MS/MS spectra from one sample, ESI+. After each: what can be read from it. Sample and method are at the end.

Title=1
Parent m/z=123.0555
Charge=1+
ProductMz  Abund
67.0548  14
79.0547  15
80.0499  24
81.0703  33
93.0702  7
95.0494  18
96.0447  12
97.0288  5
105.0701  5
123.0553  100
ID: Ion formula C6H7N2O+; adduct and structure open. Eluted at 12 s.

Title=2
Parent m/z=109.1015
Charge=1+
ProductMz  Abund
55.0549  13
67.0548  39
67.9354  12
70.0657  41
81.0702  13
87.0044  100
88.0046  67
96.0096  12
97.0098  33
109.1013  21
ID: Losses from the precursor: C2H4 to 81.0702, C3H6 to 67.0548. Fragments with one fitting formula: 81.0702 C6H9+, 67.0548 C5H7+, 55.0549 C4H7+. Eluted at 13 s.

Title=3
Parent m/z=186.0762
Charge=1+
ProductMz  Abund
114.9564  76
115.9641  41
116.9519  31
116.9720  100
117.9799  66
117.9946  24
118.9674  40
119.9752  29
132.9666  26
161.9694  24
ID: Ion formula C8H12NO4+; adduct and structure open. This scan alone may not settle the call. Much of the strong signal is not assigned to this ion. Eluted at 13 s.

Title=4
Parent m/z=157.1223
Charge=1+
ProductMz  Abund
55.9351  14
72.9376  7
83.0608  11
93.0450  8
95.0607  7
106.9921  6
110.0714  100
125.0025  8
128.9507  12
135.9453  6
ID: Tentative composition C9H17O2+. This scan alone may not settle the call. Eluted at 14 s.

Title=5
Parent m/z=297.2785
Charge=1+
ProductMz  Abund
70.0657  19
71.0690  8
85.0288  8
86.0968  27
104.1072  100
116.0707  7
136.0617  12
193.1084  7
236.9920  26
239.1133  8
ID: Fragments with one fitting formula: 86.0968 C5H12N+, 85.0288 C4H5O2+, 70.0657 C4H8N+. Eluted at 14 s.

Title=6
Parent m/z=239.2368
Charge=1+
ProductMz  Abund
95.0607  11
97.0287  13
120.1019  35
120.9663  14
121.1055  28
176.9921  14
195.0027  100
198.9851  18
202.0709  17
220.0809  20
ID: Ion formula C16H31O+; adduct and structure open. This scan alone may not settle the call. Much of the strong signal is not assigned to this ion. Eluted at 14 s.

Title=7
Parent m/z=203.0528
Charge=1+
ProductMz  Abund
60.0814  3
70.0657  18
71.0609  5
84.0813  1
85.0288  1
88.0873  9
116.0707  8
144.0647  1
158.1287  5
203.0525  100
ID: Fragments with one fitting formula: 71.0609 C3H7N2+. Eluted at 15 s.

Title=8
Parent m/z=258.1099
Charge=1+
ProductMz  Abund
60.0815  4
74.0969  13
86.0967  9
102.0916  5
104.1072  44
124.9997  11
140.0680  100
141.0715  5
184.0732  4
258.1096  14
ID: Ion formula C8H21NO6P+; adduct and structure open. Much of the strong signal is not assigned to this ion. Eluted at 17 s.

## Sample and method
Species: Mus musculus
Mass spectrometer: Q Exactive Plus
Run details: strain: C3H/HeJ; method: C8 column, positive mode, Q Exactive Plus; time: 17 days after infection; treatment: infected, benznidazole; health: acute Chagas disease; material: liver
Dataset: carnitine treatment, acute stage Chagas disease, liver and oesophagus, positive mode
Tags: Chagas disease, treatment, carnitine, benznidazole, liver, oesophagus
